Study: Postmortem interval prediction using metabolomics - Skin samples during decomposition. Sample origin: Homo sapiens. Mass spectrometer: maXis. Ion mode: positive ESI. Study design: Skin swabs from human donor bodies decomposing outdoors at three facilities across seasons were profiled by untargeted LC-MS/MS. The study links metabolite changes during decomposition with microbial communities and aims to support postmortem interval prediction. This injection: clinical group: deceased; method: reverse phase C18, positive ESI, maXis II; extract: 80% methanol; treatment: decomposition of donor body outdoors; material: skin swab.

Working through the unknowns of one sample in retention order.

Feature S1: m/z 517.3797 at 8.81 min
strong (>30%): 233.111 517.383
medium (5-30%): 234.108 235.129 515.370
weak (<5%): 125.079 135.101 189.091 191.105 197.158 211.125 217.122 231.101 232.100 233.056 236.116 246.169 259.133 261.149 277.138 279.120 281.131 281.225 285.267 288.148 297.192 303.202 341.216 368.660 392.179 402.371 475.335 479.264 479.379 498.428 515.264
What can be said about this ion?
Tentative composition C30H54NaO5+. This scan alone may not settle the call.

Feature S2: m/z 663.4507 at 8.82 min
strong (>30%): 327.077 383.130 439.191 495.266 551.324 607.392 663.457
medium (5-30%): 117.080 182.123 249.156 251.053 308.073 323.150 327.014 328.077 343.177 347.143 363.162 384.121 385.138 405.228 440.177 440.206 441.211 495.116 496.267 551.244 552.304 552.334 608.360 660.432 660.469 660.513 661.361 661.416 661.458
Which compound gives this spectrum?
Likely formula C42H63O4P ([M+H]+, ion C42H64O4P+).

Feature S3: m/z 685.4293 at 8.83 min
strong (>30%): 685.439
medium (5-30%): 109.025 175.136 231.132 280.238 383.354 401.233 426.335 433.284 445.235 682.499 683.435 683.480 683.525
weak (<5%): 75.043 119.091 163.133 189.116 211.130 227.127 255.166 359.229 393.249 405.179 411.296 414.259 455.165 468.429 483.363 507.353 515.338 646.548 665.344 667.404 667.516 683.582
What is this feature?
Tentative composition C42H63NaO4P+. Another ion of the same compound would help confirm this.

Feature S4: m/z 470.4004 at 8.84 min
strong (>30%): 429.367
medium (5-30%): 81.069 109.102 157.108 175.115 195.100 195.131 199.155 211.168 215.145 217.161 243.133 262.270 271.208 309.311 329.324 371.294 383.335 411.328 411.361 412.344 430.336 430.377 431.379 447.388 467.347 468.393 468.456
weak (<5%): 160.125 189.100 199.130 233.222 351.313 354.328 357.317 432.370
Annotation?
Neutral losses: C3H9N to 411.328. Fragments with one fitting formula: 109.102 C8H13+.

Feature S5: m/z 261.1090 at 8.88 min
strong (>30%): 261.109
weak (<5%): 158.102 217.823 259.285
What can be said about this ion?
Ion formula C13H18NaO4+; adduct and structure open. Another ion of the same compound would help confirm this.

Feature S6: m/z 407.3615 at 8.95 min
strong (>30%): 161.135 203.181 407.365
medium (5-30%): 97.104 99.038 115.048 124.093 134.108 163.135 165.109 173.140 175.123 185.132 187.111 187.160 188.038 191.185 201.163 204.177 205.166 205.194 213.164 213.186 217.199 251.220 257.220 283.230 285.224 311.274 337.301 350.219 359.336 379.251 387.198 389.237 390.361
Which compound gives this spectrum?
Tentative composition C30H47+. This scan alone may not settle the call. Much of the strong signal is not assigned to this ion.

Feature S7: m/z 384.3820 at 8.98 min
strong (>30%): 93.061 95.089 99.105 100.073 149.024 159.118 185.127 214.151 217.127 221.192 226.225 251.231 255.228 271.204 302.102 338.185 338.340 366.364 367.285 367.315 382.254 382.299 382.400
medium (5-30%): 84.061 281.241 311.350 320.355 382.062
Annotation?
Tentative composition C24H50NO2+. Much of the strong signal is not assigned to this ion.

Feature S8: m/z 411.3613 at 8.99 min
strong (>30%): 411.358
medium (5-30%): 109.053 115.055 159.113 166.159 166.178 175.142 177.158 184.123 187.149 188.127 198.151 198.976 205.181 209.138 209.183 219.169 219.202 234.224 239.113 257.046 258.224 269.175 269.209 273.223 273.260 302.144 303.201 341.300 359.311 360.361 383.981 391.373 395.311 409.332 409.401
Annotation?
Tentative composition C29H47O+. This scan alone may not settle the call. Much of the strong signal is not assigned to this ion.

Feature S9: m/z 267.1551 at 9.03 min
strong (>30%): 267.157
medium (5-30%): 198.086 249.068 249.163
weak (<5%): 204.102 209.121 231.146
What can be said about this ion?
Tentative composition C13H24NaO4+. This scan alone may not settle the call.

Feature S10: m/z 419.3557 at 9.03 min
strong (>30%): 153.056 [C8H9O3+]
medium (5-30%): 95.091 105.067 106.063 141.058 154.055 163.118 167.067 207.123 225.136 236.094 416.399 417.246 417.373
weak (<5%): 93.064 127.150 [C9H19+] 153.002 180.994 198.151 253.188 279.192 293.135 295.252 297.261 416.363 417.299 417.335
Annotation?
Tentative composition C27H47O3+. This scan alone may not settle the call.

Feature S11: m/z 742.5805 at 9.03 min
strong (>30%): 262.251 [C18H32N+] 299.065 724.568 [C42H78NO8+ (loss of H2O)]
medium (5-30%): 178.132 187.148 [C14H19+] 203.078 219.206 239.072 [C15H11O3+] 240.110 [C8H18NO7+] 262.216 [C17H28NO+] 263.234 263.262 280.264 [C18H34NO+] 288.191 299.013 300.288 [C18H38NO2+] 347.198 [C24H27O2+] 366.306 415.089 421.346 425.316 429.082 443.304 [C24H43O7+] 503.103 504.090 535.400 562.533 [C40H68N+] 563.407 563.514 [C40H67O+] 724.622 725.554 [C42H77O9+ (loss of NH3)] 739.488 739.568 740.515 740.575 742.582 [precursor]
What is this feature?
Tentatively the lipid HexCer 36:2;O3 (C42H79NO9, [M+H]+).

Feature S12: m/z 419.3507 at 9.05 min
strong (>30%): 153.055 [C8H9O3+] 419.351 [precursor]
medium (5-30%): 154.049 417.397
weak (<5%): 89.025 105.071 [C8H9+] 107.003 125.063 127.110 133.103 141.058 149.132 [C11H17+] 153.025 167.985 187.020 199.136 216.124 224.201 227.120 251.285 263.235 276.158 279.172 337.122 349.334 379.314 399.299 402.389 417.298
Which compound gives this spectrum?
Likely formula C27H46O3 ([M+H]+, ion C27H47O3+). This scan alone may not settle the call.

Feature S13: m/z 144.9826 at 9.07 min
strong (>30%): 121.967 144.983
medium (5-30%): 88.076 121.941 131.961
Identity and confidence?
Likely chromium adduct ion: CrC2H7NO3+.

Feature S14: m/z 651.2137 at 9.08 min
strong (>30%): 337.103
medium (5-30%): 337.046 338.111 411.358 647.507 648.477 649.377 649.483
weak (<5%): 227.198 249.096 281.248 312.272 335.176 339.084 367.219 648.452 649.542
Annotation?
Ion formula C36H36NaO10+; adduct and structure open. This scan alone may not settle the call.

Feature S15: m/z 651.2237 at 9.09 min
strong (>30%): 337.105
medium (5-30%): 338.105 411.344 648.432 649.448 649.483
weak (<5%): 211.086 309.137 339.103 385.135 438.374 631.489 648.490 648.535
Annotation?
Ion formula C36H36NaO10+; adduct and structure open. This scan alone may not settle the call.

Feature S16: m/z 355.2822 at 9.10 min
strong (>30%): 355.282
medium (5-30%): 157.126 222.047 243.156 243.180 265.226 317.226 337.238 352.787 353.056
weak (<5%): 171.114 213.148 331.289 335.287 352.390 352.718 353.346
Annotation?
Tentative composition C21H39O4+. This scan alone may not settle the call.
